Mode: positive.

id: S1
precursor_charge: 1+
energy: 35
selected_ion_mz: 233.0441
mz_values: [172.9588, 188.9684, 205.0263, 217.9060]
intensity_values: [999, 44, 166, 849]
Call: Reads as inorganic or metal-containing ion. Confidence 0.65. It comes off at 86.3 min.

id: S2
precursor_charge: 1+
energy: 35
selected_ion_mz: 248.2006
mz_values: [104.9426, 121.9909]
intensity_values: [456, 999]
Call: Ion formula C16H26NO+; adduct and structure open. A better scan would help confirm this. Much of the strong signal is not assigned to this ion. It comes off at 86.0 min.

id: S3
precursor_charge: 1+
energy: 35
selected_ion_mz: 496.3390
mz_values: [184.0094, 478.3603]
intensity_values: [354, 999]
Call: Best ion formula, uncertain: C24H51NO7P+. A better scan would help confirm this. Much of the strong signal is not assigned to this ion. It comes off at 87.1 min.

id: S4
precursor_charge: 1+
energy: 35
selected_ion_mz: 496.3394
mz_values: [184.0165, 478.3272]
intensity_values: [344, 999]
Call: Best ion formula, uncertain: C24H51NO7P+. A better scan would help confirm this. Confidence 0.70. It comes off at 86.5 min.
Assigned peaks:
  478.3272 = C24H49NO6P+ loss of H2O
  184.0165 = C7H7NO3P+

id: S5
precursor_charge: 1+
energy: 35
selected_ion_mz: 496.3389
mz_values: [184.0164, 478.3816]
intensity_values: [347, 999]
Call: Best ion formula, uncertain: C24H51NO7P+. A better scan would help confirm this. Much of the strong signal is not assigned to this ion. It comes off at 87.1 min.

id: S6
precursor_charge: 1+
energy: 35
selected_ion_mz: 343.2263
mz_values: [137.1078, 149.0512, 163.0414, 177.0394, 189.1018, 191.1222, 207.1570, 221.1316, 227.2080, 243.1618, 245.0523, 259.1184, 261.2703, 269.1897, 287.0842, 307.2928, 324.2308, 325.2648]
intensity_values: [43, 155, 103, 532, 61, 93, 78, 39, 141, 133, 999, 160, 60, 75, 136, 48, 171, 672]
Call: Best ion formula, uncertain: C22H31O3+. A better scan would help confirm this. Much of the strong signal is not assigned to this ion. It comes off at 84.9 min.

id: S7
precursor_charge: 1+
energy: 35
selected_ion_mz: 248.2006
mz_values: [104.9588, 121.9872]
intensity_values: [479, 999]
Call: Ion formula C16H26NO+; adduct and structure open. A better scan would help confirm this. Much of the strong signal is not assigned to this ion. It comes off at 86.6 min.

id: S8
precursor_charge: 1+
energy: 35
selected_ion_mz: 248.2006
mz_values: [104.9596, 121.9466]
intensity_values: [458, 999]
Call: Ion formula C16H26NO+; adduct and structure open. A better scan would help confirm this. Much of the strong signal is not assigned to this ion. It comes off at 86.5 min.

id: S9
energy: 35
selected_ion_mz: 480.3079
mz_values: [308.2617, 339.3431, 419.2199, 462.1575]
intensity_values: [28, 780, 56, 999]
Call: Best ion formula, uncertain: C23H47NO7P+. Much of the strong signal is not assigned to this ion. It comes off at 85.4 min.

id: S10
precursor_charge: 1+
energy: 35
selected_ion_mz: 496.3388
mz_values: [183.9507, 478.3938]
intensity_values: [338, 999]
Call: Best ion formula, uncertain: C24H51NO7P+. A better scan would help confirm this. Much of the strong signal is not assigned to this ion. It comes off at 87.1 min.

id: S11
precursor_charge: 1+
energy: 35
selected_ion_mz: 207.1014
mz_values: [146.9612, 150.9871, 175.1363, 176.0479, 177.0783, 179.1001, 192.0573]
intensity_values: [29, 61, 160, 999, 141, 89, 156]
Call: Ion formula C12H15O3+; adduct and structure open. A better scan would help confirm this. It comes off at 85.9 min.

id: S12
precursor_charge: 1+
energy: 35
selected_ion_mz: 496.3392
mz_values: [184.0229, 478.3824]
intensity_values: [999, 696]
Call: Best ion formula, uncertain: C24H51NO7P+. A better scan would help confirm this. It comes off at 84.8 min.

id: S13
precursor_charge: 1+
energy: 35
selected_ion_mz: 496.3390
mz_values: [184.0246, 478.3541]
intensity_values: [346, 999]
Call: Best ion formula, uncertain: C24H51NO7P+. A better scan would help confirm this. Much of the strong signal is not assigned to this ion. It comes off at 86.5 min.

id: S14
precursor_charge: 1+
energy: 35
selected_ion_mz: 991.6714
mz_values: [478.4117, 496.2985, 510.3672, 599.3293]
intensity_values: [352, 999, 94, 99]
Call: Best ion formula, uncertain: C48H101N2O14P2+. Another ion of the same compound would help confirm this. Confidence 0.69. It comes off at 86.8 min.
Assigned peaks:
  478.4117 = C26H56NO6+

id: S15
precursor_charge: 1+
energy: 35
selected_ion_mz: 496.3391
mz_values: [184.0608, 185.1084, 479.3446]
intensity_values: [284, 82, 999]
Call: Best ion formula, uncertain: C24H51NO7P+. A better scan would help confirm this. Much of the strong signal is not assigned to this ion. It comes off at 86.6 min.

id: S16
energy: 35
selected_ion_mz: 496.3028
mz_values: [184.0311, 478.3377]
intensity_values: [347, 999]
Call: Best ion formula, uncertain: C23H47NO8P+. A better scan would help confirm this. Much of the strong signal is not assigned to this ion. The spectrum may be mixed. It comes off at 87.0 min.

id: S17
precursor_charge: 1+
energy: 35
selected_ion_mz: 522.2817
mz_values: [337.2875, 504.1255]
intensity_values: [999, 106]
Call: Best ion formula, uncertain: C24H45NO9P+. Likely class: Glycerophospholipids. A better scan would help confirm this. Confidence 0.71. It comes off at 86.5 min.
Assigned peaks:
  337.2875 = C18H42O3P+

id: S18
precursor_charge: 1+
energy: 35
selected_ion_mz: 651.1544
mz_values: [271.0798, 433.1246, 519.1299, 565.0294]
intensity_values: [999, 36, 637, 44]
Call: Ion formula C29H31O17+; adduct and structure open. A better scan would help confirm this. It comes off at 84.8 min.

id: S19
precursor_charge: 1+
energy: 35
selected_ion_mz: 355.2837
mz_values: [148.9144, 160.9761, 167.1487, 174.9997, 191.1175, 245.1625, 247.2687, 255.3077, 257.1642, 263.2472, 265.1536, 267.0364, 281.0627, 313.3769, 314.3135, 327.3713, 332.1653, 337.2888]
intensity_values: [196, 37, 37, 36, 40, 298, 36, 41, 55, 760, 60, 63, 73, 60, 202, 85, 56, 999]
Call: Ion formula C21H39O4+; adduct and structure open. A better scan would help confirm this. Much of the strong signal is not assigned to this ion. It comes off at 86.1 min.

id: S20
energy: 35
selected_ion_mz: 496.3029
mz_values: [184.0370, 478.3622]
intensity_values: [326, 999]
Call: Best ion formula, uncertain: C23H47NO8P+. A better scan would help confirm this. Much of the strong signal is not assigned to this ion. The spectrum may be mixed. It comes off at 86.9 min.

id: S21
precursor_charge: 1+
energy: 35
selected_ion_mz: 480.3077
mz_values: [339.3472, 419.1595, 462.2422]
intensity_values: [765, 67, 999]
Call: Ion formula C23H47NO7P+; adduct and structure open. A better scan would help confirm this. Much of the strong signal is not assigned to this ion. It comes off at 86.0 min.

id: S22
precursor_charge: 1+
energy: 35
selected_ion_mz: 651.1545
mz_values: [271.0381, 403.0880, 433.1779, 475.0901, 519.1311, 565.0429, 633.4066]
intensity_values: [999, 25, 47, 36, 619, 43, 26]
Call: Ion formula C29H31O17+; adduct and structure open. A better scan would help confirm this. Confidence 0.97. It comes off at 86.0 min.

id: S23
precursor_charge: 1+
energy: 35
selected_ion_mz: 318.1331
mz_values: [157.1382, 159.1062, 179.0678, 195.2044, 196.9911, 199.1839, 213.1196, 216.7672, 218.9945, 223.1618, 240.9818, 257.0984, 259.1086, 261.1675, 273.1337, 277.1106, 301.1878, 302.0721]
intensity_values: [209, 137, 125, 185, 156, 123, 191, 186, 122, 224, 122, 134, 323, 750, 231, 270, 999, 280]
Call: Best ion formula, uncertain: C17H20NO5+. A better scan would help confirm this. Much of the strong signal is not assigned to this ion. It comes off at 86.5 min.

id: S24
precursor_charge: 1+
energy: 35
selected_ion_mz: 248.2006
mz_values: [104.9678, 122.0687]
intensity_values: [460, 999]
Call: Ion formula C16H26NO+; adduct and structure open. A better scan would help confirm this. Much of the strong signal is not assigned to this ion. It comes off at 86.6 min.

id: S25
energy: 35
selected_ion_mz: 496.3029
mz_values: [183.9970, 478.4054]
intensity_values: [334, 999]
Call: Best ion formula, uncertain: C23H47NO8P+. A better scan would help confirm this. Much of the strong signal is not assigned to this ion. The spectrum may be mixed. It comes off at 87.0 min.

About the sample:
Listed for the study as a whole: Petroselinum crispum, blank sample
Mass spectrometer: LTQ-FT (Thermo Fisher Scientific)
This injection: cultivar: Paramount; tissue: shoot; treatment: greenhouse grown, 34S labeled; organism: Petroselinum crispum
Title: LC-MS analysis of parsley
